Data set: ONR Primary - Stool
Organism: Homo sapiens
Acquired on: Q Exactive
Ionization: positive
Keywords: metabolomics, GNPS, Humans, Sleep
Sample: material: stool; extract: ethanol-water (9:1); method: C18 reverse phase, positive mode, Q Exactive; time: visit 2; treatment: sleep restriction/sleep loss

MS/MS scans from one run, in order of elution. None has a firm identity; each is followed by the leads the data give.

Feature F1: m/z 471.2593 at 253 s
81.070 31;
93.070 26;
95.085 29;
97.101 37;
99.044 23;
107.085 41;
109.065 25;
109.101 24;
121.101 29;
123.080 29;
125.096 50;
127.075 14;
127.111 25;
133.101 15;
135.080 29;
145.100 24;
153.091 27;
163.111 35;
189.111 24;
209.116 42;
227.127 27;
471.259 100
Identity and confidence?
By mass alone: 163.111 C11H15O+, 153.091 C9H13O2+, 127.111 C8H15O+, 127.075 C7H11O2+, 109.101 C8H13+, 109.065 C7H9O+, 107.085 C8H11+, 99.044 C5H7O2+, 97.101 C7H13+, 95.085 C7H11+, 93.070 C7H9+, 81.070 C6H9+. Candidate ion formulas, none certain: C25H35N4O5+ 0.32.

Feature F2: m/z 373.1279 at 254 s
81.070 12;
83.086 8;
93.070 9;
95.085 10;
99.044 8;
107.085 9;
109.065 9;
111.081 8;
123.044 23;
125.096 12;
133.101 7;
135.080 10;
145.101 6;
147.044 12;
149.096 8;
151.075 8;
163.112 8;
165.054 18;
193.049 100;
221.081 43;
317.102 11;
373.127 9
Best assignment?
Best ion formula, uncertain: C20H21O7+.
Peak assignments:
  81.070 = C6H9+
  83.086 = C6H11+
  93.070 = C7H9+
  95.085 = C7H11+
  99.044 = C5H7O2+
  107.085 = C8H11+
  109.065 = C7H9O+
  111.081 = C7H11O+
  123.044 = C7H7O2+
  145.101 = C11H13+
  147.044 = C9H7O2+
  149.096 = C10H13O+
  151.075 = C9H11O2+
  163.112 = C11H15O+
  165.054 = C9H9O3+
  193.049 = C10H9O4+ (C10H12O3 lost)
  221.081 = C12H13O4+ (C8H8O3 lost)
  317.102 = C17H17O6+ (C3H4O lost)
  373.127 = precursor

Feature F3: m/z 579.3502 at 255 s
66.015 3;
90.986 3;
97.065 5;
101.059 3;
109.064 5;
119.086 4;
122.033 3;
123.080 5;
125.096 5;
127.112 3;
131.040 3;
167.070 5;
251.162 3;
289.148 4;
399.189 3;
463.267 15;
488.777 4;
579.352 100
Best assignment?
By mass alone: 119.086 C9H11+, 109.064 C7H9O+, 97.065 C6H9O+.

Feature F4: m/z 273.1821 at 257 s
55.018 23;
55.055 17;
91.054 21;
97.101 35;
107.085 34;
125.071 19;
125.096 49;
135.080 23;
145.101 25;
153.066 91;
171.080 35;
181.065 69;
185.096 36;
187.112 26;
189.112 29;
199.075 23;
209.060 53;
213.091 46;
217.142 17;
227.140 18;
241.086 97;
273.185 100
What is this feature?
Precursor loses C2H6O to 227.140. By mass alone: 125.071 C6H9N2O+, 107.085 C8H11+, 97.101 C7H13+, 91.054 C7H7+. Often a marker: 91.054 (benzyl or tropylium); isomers are possible.

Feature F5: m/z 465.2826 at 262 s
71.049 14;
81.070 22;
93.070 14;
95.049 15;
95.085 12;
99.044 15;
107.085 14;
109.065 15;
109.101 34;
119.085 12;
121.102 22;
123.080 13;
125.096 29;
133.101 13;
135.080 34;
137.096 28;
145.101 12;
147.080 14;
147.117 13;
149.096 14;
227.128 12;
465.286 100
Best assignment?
Best ion formula, uncertain: C26H41O7+. The call may need more than this one scan.
Peak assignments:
  71.049 = C4H7O+
  81.070 = C6H9+
  93.070 = C7H9+
  95.049 = C6H7O+
  95.085 = C7H11+
  99.044 = C5H7O2+
  107.085 = C8H11+
  109.065 = C7H9O+
  109.101 = C8H13+
  119.085 = C9H11+
  137.096 = C9H13O+
  145.101 = C11H13+
  147.080 = C10H11O+
  147.117 = C11H15+
  149.096 = C10H13O+
  227.128 = C12H19O4+
  465.286 = precursor

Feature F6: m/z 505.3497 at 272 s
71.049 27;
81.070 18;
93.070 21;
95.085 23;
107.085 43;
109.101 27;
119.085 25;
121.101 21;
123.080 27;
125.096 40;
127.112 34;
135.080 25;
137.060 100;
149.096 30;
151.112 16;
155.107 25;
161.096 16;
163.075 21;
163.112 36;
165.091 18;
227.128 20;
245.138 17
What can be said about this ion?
Best ion formula, uncertain: C30H49O6+. Another ion of the same compound would help confirm this.
Peak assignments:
  71.049 = C4H7O+
  81.070 = C6H9+
  93.070 = C7H9+
  95.085 = C7H11+
  107.085 = C8H11+
  109.101 = C8H13+
  119.085 = C9H11+
  127.112 = C8H15O+
  137.060 = C8H9O2+
  149.096 = C10H13O+
  151.112 = C10H15O+
  155.107 = C9H15O2+
  161.096 = C11H13O+
  163.075 = C10H11O2+
  163.112 = C11H15O+
  165.091 = C10H13O2+
  227.128 = C12H19O4+
  245.138 = C12H21O5+

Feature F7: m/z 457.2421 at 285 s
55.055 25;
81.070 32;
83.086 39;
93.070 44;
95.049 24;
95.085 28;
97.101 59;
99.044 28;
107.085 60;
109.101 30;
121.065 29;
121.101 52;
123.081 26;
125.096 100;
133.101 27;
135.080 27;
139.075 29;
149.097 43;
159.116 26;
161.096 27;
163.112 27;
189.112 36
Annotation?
Best ion formula, uncertain: C23H37O9+.
Peak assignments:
  55.055 = C4H7+
  81.070 = C6H9+
  83.086 = C6H11+
  93.070 = C7H9+
  95.049 = C6H7O+
  95.085 = C7H11+
  97.101 = C7H13+
  99.044 = C5H7O2+
  107.085 = C8H11+
  109.101 = C8H13+
  121.065 = C8H9O+
  139.075 = C8H11O2+
  149.097 = C10H13O+
  159.116 = C12H15+
  161.096 = C11H13O+
  163.112 = C11H15O+
  189.112 = C9H17O4+

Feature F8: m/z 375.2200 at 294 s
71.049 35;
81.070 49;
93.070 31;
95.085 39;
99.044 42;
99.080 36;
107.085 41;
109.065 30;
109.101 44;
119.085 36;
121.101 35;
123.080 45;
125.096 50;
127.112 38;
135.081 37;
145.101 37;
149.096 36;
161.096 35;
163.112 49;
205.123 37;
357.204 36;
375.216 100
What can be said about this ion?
By mass alone: 163.112 C11H15O+, 149.096 C10H13O+, 145.101 C11H13+, 127.112 C8H15O+, 119.085 C9H11+, 109.101 C8H13+, 109.065 C7H9O+, 107.085 C8H11+, 99.080 C6H11O+, 99.044 C5H7O2+, 95.085 C7H11+, 93.070 C7H9+, 81.070 C6H9+, 71.049 C4H7O+. Candidate ion formulas, none certain: C19H35O5S+ 0.14.
